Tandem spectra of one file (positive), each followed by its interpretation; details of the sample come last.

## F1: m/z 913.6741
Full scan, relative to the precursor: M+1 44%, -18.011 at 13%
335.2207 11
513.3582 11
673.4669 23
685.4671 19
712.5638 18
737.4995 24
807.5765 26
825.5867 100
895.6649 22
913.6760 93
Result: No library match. No confident formula. Neutral losses: H2O to 895.6649. Retention time: 432 s. CE 35.

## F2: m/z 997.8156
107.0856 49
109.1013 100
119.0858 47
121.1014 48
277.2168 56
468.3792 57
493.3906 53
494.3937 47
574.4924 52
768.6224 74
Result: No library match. No confident formula. By mass alone: 119.0858 C9H11+, 109.1013 C8H13+, 107.0856 C8H11+. The spectrum may be mixed. Retention time: 433 s. CE 35.

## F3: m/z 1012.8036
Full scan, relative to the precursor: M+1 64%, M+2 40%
109.1012 73 C8H13+
121.1012 44
261.2218 40 C18H29O+
277.2169 99 C18H29O2+
293.2122 41 C18H29O3+
467.3745 100 C28H51O5+
573.4894 53 C37H65O4+
589.4843 88 C37H65O5+
753.6033 74
867.7088 88 C55H95O7+
Result: Best ion formula, uncertain: C58H110NO12+. This scan alone may not settle the call. Retention time: 432 s. CE 35.

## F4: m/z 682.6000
89.0598 100
133.0861 71
339.2899 33 C21H39O3+
411.2755 25
439.3063 32
465.3585 41
493.3889 26
493.4263 34 C31H57O4+
547.4725 52
619.5308 62 C39H71O5+ (C2H9NO lost)
Result: Likely formula C41H76O6 ([M+NH4]+, ion C41H80NO6+). The spectrum may be mixed. Retention time: 434 s. CE 35.

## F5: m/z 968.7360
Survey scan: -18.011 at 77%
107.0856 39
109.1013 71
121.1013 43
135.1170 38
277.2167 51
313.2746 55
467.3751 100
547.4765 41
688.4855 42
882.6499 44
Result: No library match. No confident formula. By mass alone: 109.1013 C8H13+, 107.0856 C8H11+. Retention time: 431 s. CE 35.

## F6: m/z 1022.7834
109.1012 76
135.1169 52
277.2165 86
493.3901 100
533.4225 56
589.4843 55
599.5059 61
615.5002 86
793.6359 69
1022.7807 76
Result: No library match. No confident formula. By mass alone: 109.1012 C8H13+. The spectrum may be mixed. Retention time: 434 s. CE 35.

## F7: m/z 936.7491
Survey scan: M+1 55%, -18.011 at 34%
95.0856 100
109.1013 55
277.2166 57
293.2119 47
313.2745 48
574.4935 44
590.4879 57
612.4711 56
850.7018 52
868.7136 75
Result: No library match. No confident formula. By mass alone: 109.1013 C8H13+, 95.0856 C7H11+. Retention time: 433 s. CE 35.

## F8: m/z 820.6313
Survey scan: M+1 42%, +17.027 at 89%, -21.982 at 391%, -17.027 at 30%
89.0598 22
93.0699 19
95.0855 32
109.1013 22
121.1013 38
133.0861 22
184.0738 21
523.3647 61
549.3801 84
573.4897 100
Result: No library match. No confident formula. By mass alone: 133.0861 C6H13O3+, 109.1013 C8H13+, 95.0855 C7H11+, 93.0699 C7H9+, 89.0598 C4H9O2+. Retention time: 432 s. CE 35.

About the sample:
Organism: Homo sapiens
Instrument: Obitrap ID-X Tribrid
Decomposition stage: Fresh
Material: tibial bone
Time: 2-10 days (fresh, pre-placement)
Method: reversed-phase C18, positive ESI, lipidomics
Clinical group: deceased body donor
Project: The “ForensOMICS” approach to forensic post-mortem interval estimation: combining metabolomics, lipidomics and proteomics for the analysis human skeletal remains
